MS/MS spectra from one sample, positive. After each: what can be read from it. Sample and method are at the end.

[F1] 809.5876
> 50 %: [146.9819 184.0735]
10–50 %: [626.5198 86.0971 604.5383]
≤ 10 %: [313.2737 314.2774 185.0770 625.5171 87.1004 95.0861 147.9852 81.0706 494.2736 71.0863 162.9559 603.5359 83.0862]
Fragments with one fitting formula: 95.0861 C7H11+, 86.0971 C5H12N+. RT 1448 s.

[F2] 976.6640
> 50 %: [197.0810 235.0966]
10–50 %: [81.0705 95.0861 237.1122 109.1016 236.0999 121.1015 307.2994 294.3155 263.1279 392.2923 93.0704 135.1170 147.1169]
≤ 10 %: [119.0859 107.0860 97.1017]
Fragments with one fitting formula: 147.1169 C11H15+, 135.1170 C10H15+, 121.1015 C9H13+, 119.0859 C9H11+, 109.1016 C8H13+, 107.0860 C8H11+, 97.1017 C7H13+, 95.0861 C7H11+, 93.0704 C7H9+, 81.0705 C6H9+. RT 1433 s.

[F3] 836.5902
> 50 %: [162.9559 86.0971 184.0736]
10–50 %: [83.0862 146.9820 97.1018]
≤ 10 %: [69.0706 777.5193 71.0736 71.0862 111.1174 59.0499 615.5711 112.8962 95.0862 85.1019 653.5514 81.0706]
Fragments with one fitting formula: 97.1018 C7H13+, 86.0971 C5H12N+, 83.0862 C6H11+, 71.0862 C5H11+, 69.0706 C5H9+. RT 1475 s.

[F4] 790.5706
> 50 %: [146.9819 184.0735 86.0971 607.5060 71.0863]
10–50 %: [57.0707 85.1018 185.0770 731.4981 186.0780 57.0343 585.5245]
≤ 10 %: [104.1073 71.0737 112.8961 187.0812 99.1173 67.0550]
Tentatively the lipid PC O-36:4 (C44H82NO7P, [M+Na]+). Estimated probability 0.54. RT 1426 s.
Assigned peaks: 146.9819: C2H5NaO4P+; 104.1073: C5H14NO+; 99.1173: C7H15+; 86.0971: C5H12N+; 85.1018: C6H13+; 71.0863: C5H11+; 57.0707: C4H9+; 57.0343: C3H5O+

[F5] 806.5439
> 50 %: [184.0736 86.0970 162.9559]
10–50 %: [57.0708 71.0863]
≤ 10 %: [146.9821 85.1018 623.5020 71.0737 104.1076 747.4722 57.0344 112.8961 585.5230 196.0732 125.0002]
Fragments with one fitting formula: 104.1076 C5H14NO+, 86.0970 C5H12N+, 85.1018 C6H13+, 71.0863 C5H11+. RT 1426 s.

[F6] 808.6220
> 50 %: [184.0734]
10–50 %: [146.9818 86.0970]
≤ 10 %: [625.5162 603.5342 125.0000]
Best ion formula, uncertain: C47H87NO7P+. RT 1439 s.
Assigned peaks: 184.0734: C5H15NO4P+; 86.0970: C5H12N+

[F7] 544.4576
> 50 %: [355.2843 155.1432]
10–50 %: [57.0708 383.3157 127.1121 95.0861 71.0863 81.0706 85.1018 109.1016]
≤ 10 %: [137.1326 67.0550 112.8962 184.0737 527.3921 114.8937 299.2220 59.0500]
The ion is C31H62NO6+. Estimated probability 1.00. RT 1465 s.
Assigned peaks: 383.3157: C23H43O4+; 155.1432: C10H19O+; 137.1326: C10H17+; 127.1121: C8H15O+; 109.1016: C8H13+; 95.0861: C7H11+; 85.1018: C6H13+; 81.0706: C6H9+; 71.0863: C5H11+; 67.0550: C5H7+; 57.0708: C4H9+

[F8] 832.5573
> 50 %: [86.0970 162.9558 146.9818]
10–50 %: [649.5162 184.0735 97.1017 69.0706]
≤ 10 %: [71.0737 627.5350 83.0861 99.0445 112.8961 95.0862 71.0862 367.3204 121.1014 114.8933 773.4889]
Fragments with one fitting formula: 99.0445 C5H7O2+, 97.1017 C7H13+, 95.0862 C7H11+, 86.0970 C5H12N+, 83.0861 C6H11+, 71.0862 C5H11+, 69.0706 C5H9+. RT 1425 s.

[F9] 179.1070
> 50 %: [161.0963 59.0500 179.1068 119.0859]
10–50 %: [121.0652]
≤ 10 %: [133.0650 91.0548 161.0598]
Ion C11H15O2+, likely [M+H]+ of C11H14O2; structure open. Estimated probability 0.89. RT 1452 s.
Possible structures for C11H14O2 [M+H]+ (probability): 1-[4-(2-hydroxypropan-2-yl)phenyl]ethanone, CC(=O)c1ccc(C(C)(C)O)cc1 (35%); 1-[3-(2-hydroxypropan-2-yl)phenyl]ethanone, CC(=O)c1cccc(C(C)(C)O)c1 (3%); none of these (62%)
Assigned peaks: 179.1068: precursor; 161.0963: C11H13O+; 133.0650: C9H9O+; 121.0652: C8H9O+; 119.0859: C9H11+; 91.0548: C7H7+; 59.0500: C3H7O+

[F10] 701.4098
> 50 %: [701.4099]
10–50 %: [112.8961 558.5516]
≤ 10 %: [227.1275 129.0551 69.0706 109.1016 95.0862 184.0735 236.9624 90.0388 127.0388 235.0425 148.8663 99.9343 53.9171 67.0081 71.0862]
Fragments with one fitting formula: 129.0551 C6H9O3+, 109.1016 C8H13+, 95.0862 C7H11+, 71.0862 C5H11+, 69.0706 C5H9+. RT 1432 s.

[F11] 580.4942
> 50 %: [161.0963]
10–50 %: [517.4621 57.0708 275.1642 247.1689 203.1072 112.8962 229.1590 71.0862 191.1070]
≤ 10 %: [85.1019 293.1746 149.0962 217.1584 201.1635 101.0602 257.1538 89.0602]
Best ion formula, uncertain: C35H66NO5+. Estimated probability 0.78. RT 1472 s.
Assigned peaks: 517.4621: C34H61O3+; 257.1538: C17H21O2+; 229.1590: C16H21O+; 203.1072: C13H15O2+; 191.1070: C12H15O2+; 161.0963: C11H13O+; 149.0962: C10H13O+; 101.0602: C5H9O2+; 85.1019: C6H13+; 71.0862: C5H11+; 57.0708: C4H9+

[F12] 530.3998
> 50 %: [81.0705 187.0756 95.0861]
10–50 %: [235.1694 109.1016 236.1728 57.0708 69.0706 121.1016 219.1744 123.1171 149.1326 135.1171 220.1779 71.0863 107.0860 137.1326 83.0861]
Tentatively CC(C)=CCCC(C)=CCCC(C)=CCCC(C)=CCCC(C)=CCC1=C(C)C(=O)c2ccccc2C1=O (C36H48O2, [M+NH4]+). Estimated probability 0.58. RT 1475 s.
Possible structures for C36H48O2 [M+NH4]+ (probability): CC(C)=CCCC(C)=CCCC(C)=CCCC(C)=CCCC(C)=CCC1=C(C)C(=O)c2ccccc2C1=O (58%); none of these (42%)
Assigned peaks: 235.1694: C15H23O2+; 219.1744: C15H23O+; 187.0756: C12H11O2+; 149.1326: C11H17+; 137.1326: C10H17+; 135.1171: C10H15+; 123.1171: C9H15+; 121.1016: C9H13+; 109.1016: C8H13+; 107.0860: C8H11+; 95.0861: C7H11+; 83.0861: C6H11+; 81.0705: C6H9+; 71.0863: C5H11+; 69.0706: C5H9+; 57.0708: C4H9+

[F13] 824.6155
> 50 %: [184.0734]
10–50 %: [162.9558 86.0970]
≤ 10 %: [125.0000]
Best ion formula, uncertain: C47H87NO8P+. Estimated probability 0.85. RT 1449 s.
Assigned peaks: 184.0734: C5H15NO4P+; 86.0970: C5H12N+

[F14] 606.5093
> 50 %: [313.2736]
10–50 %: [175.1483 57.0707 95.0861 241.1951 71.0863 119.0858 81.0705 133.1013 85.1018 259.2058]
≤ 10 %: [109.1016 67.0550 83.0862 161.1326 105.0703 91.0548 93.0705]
The ion is C37H68NO5+. Class: Glycerolipids. Estimated probability 1.00. RT 1445 s.
Assigned peaks: 259.2058: C18H27O+; 241.1951: C18H25+; 175.1483: C13H19+; 161.1326: C12H17+; 133.1013: C10H13+; 119.0858: C9H11+; 109.1016: C8H13+; 105.0703: C8H9+; 95.0861: C7H11+; 93.0705: C7H9+; 91.0548: C7H7+; 85.1018: C6H13+; 83.0862: C6H11+; 81.0705: C6H9+; 71.0863: C5H11+; 67.0550: C5H7+; 57.0707: C4H9+

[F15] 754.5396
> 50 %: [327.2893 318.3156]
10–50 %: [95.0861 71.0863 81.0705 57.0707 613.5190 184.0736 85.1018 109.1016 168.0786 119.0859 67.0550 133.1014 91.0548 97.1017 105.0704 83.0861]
The ion is C42H77NO8P+. Estimated probability 0.98. RT 1423 s.
Assigned peaks: 184.0736: C5H15NO4P+; 168.0786: C5H15NO3P+; 133.1014: C10H13+; 119.0859: C9H11+; 109.1016: C8H13+; 105.0704: C8H9+; 97.1017: C7H13+; 95.0861: C7H11+; 91.0548: C7H7+; 85.1018: C6H13+; 83.0861: C6H11+; 81.0705: C6H9+; 71.0863: C5H11+; 67.0550: C5H7+; 57.0707: C4H9+

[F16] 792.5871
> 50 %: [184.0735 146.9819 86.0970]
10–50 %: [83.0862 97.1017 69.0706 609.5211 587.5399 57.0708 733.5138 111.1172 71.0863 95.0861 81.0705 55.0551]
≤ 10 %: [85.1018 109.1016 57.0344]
Probably PC O-38:6, C46H82NO7P, as [M+H]+. Estimated probability 0.88. RT 1428 s.
Assigned peaks: 184.0735: C5H15NO4P+; 111.1172: C8H15+; 109.1016: C8H13+; 97.1017: C7H13+; 95.0861: C7H11+; 86.0970: C5H12N+; 85.1018: C6H13+; 83.0862: C6H11+; 81.0705: C6H9+; 71.0863: C5H11+; 69.0706: C5H9+; 57.0708: C4H9+; 57.0344: C3H5O+; 55.0551: C4H7+

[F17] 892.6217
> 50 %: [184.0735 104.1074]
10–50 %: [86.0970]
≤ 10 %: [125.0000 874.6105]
Fragments with one fitting formula: 104.1074 C5H14NO+, 86.0970 C5H12N+. RT 1422 s.

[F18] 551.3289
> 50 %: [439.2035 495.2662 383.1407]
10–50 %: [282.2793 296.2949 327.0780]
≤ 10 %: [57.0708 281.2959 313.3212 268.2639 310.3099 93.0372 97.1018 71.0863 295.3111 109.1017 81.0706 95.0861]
Tentatively bis(2,4-ditert-butylphenyl) phenyl phosphate, CC(C)(C)c1ccc(OP(=O)(Oc2ccccc2)Oc2ccc(C(C)(C)C)cc2C(C)(C)C)c(C(C)(C)C)c1 (C34H47O4P, [M+H]+). Estimated probability 0.53. RT 1475 s.
Possible structures for C34H47O4P [M+H]+ (probability): bis(2,4-ditert-butylphenyl) phenyl phosphate, CC(C)(C)c1ccc(OP(=O)(Oc2ccccc2)Oc2ccc(C(C)(C)C)cc2C(C)(C)C)c(C(C)(C)C)c1 (53%); none of these (47%)
Assigned peaks: 495.2662: C30H40O4P+; 439.2035: C26H32O4P+; 57.0708: C4H9+

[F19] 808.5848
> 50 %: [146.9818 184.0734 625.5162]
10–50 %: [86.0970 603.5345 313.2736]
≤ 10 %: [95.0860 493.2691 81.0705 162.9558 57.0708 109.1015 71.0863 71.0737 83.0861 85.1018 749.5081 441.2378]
Best ion formula, uncertain: C44H84NNaO8P+. Estimated probability 0.77. RT 1442 s.
Assigned peaks: 603.5345: C37H72NaO4+; 493.2691: C25H43NaO6P+; 146.9818: C2H5NaO4P+; 95.0860: C7H11+; 86.0970: C5H12N+; 81.0705: C6H9+

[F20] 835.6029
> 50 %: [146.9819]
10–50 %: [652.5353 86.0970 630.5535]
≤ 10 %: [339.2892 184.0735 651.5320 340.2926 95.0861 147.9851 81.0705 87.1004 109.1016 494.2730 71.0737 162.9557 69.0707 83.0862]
Best ion formula, uncertain: C46H86NNaO8P+. What was isolated is the M+1 isotope of that ion. Estimated probability 0.54. RT 1451 s.

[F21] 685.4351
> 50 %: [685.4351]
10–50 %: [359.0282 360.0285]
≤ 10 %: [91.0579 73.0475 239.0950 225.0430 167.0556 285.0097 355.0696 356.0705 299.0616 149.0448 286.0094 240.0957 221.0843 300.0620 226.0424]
Best ion formula, uncertain: C42H63NaO4P+. This ion alone may not settle the call. RT 1435 s.

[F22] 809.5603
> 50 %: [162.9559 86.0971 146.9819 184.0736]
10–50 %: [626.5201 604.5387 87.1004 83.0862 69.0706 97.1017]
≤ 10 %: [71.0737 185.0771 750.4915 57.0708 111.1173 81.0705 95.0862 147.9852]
Fragments with one fitting formula: 111.1173 C8H15+, 97.1017 C7H13+, 86.0971 C5H12N+, 83.0862 C6H11+, 81.0705 C6H9+, 69.0706 C5H9+. RT 1422 s.

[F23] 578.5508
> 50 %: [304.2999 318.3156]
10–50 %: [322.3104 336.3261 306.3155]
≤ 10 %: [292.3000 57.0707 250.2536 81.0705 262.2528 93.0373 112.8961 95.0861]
Best ion formula, uncertain: C37H72NO3+. RT 1455 s.

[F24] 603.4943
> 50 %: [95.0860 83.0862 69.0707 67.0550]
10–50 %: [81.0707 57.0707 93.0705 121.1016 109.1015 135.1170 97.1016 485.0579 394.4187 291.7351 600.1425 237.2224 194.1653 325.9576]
Best ion formula, uncertain: C36H68NaO5+. RT 1419 s.
Assigned peaks: 237.2224: C16H29O+; 135.1170: C10H15+; 121.1016: C9H13+; 109.1015: C8H13+; 97.1016: C7H13+; 95.0860: C7H11+; 93.0705: C7H9+; 83.0862: C6H11+; 81.0707: C6H9+; 69.0707: C5H9+; 67.0550: C5H7+; 57.0707: C4H9+

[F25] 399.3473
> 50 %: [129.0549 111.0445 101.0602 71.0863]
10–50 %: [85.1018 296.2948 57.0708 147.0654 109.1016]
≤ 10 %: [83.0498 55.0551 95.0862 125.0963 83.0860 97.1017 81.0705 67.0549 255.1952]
Ion C24H47O4+, likely [M+H]+ of C24H46O4; structure open. Estimated probability 0.98. RT 1452 s.
Possible structures for C24H46O4 [M+H]+ (probability): bis(7-methyloctyl) hexanedioate, CC(C)CCCCCCOC(=O)CCCCC(=O)OCCCCCCC(C)C (16%); dinonyl hexanedioate, CCCCCCCCCOC(=O)CCCCC(=O)OCCCCCCCCC (3%); none of these (81%)
Assigned peaks: 147.0654: C6H11O4+; 129.0549: C6H9O3+; 125.0963: C8H13O+; 111.0445: C6H7O2+; 109.1016: C8H13+; 101.0602: C5H9O2+; 97.1017: C7H13+; 95.0862: C7H11+; 85.1018: C6H13+; 83.0860: C6H11+; 83.0498: C5H7O+; 81.0705: C6H9+; 71.0863: C5H11+; 67.0549: C5H7+; 57.0708: C4H9+; 55.0551: C4H7+

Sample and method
Species named by the depositors: Bathymodiolus antarcticus|1684310
Instrument: Q Exactive
Preparation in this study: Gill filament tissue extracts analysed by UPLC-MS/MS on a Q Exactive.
Material: gill filament
Data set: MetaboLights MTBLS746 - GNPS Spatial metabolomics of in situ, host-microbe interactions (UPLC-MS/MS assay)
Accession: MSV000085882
